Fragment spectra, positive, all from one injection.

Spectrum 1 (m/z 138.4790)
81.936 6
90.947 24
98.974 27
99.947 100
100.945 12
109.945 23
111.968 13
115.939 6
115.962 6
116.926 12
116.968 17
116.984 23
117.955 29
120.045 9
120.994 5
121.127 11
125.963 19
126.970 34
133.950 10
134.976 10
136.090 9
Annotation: Reads as inorganic or metal-containing ion. Estimated probability 0.80. Retention time: 845 s.

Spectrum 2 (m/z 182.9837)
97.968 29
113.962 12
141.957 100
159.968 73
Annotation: Reads as inorganic or metal-containing ion. Estimated probability 0.80. Retention time: 847 s.

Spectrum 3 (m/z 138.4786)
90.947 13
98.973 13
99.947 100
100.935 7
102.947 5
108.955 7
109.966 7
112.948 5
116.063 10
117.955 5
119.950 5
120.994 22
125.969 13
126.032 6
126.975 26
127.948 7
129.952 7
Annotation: Reads as inorganic or metal-containing ion. This scan alone may not settle the call. Estimated probability 0.75. Retention time: 847 s.

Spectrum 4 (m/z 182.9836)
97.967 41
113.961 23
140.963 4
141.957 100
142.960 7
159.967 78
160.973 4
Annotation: Reads as inorganic or metal-containing ion. Estimated probability 0.80. Retention time: 848 s.

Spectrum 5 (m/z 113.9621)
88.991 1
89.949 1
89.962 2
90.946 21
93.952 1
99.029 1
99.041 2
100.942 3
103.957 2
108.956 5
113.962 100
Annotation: Reads as inorganic or metal-containing ion. This scan alone may not settle the call. Estimated probability 0.50. Retention time: 849 s.

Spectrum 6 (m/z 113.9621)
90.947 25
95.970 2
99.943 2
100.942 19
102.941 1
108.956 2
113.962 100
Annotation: Reads as inorganic or metal-containing ion. This scan alone may not settle the call. Estimated probability 0.52. Retention time: 850 s.

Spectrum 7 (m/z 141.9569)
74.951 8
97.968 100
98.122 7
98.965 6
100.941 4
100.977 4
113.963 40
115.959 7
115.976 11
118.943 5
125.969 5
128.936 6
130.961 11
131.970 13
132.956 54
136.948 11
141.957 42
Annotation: Reads as inorganic or metal-containing ion. Estimated probability 0.80. Retention time: 850 s.

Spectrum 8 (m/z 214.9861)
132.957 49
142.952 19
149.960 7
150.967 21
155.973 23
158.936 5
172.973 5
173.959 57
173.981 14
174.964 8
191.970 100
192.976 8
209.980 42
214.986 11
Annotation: Reads as inorganic or metal-containing ion. Estimated probability 0.80. Retention time: 851 s.

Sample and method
Mass spectrometer: maXis
Study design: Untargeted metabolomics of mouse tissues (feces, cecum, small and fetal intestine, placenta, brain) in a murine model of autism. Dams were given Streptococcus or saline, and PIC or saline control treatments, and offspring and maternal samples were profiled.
Sample: run type: blank
Title: CalTech murine model autism study
